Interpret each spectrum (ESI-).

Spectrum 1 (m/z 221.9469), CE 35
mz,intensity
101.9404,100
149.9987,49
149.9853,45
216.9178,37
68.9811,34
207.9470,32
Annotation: Reads as inorganic or metal-containing ion. Retention 827 s.

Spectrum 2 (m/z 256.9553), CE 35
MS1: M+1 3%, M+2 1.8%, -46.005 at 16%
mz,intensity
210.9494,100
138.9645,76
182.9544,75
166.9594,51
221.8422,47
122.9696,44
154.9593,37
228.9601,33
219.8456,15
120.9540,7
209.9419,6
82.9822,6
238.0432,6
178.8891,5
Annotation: Reads as inorganic or metal-containing ion. Retention 828 s.

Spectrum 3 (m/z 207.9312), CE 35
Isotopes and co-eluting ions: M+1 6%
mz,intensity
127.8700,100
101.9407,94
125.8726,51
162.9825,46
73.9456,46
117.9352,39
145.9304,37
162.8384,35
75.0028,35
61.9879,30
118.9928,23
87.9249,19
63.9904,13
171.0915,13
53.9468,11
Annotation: Reads as inorganic or metal-containing ion. Retention 828 s.

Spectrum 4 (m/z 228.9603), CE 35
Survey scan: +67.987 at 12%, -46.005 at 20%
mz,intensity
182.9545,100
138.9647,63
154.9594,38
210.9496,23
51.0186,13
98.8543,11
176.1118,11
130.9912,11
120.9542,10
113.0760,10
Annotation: Reads as inorganic or metal-containing ion. Retention 828 s.

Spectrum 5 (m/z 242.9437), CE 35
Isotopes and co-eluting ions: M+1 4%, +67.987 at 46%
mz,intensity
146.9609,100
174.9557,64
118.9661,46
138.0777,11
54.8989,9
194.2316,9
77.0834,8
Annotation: Reads as inorganic or metal-containing ion. A better scan would help confirm this. Retention 829 s.

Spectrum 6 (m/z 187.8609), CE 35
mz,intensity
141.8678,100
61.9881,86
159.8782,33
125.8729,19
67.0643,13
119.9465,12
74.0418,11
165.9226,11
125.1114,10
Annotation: Reads as inorganic or metal-containing ion. Retention 829 s.

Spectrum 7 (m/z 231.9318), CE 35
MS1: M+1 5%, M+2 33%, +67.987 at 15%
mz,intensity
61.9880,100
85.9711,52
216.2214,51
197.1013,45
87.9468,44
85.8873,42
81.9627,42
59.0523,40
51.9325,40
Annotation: Reads as inorganic or metal-containing ion. A better scan would help confirm this. Retention 829 s.

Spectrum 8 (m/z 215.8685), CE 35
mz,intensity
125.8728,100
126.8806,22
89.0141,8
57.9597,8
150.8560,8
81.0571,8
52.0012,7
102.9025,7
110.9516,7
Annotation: Reads as inorganic or metal-containing ion. Retention 829 s.

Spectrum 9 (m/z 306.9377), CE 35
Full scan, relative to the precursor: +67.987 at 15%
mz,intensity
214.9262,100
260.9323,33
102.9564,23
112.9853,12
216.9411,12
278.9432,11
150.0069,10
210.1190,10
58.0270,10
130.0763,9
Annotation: Reads as inorganic or metal-containing ion. Retention 829 s.

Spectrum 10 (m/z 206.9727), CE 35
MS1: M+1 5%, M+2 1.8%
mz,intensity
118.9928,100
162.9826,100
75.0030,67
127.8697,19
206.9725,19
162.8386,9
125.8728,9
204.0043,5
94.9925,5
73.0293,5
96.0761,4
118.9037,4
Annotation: Reads as inorganic or metal-containing ion. A better scan would help confirm this. Retention 830 s.

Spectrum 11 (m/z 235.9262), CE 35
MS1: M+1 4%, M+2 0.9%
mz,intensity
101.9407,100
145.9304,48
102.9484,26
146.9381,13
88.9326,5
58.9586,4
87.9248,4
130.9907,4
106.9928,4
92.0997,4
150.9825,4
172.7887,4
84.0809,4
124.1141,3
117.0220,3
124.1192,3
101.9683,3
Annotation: Reads as inorganic or metal-containing ion. Retention 830 s.

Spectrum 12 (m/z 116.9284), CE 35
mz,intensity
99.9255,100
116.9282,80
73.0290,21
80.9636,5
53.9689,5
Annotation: Reads as inorganic or metal-containing ion. Retention 830 s.

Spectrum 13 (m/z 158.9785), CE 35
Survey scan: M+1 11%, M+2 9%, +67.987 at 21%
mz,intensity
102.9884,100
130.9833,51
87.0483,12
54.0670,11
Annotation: Reads as magnesium adduct ion (MgC3H3O6-). A better scan would help confirm this. Retention 830 s.

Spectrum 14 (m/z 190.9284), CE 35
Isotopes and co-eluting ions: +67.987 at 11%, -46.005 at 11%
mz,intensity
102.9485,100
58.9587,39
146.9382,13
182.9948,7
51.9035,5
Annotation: Reads as inorganic or metal-containing ion. Retention 831 s.

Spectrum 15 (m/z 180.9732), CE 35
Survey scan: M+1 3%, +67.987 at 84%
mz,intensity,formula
112.9854,100,C2F3O2-
92.9933,42,
136.9832,40,C2HF3NaO2-
92.9195,21,
74.0667,13,
146.9466,11,
167.0195,10,
Annotation: Likely Trifluoroacetic acid, O=C(O)C(F)(F)F (C2HF3O2, [M-H+HCOONa]-). This ion alone may not settle the call. Retention 831 s.

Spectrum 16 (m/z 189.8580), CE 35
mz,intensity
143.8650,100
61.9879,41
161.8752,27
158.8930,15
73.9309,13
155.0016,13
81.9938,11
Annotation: Reads as inorganic or metal-containing ion. A better scan would help confirm this. Retention 831 s.

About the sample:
Organism: Vibrio cholerae
Instrument: Thermo Fusion Orbitrap
Strain: N16961 background
Method: rp neg
Material: bacterial cells
This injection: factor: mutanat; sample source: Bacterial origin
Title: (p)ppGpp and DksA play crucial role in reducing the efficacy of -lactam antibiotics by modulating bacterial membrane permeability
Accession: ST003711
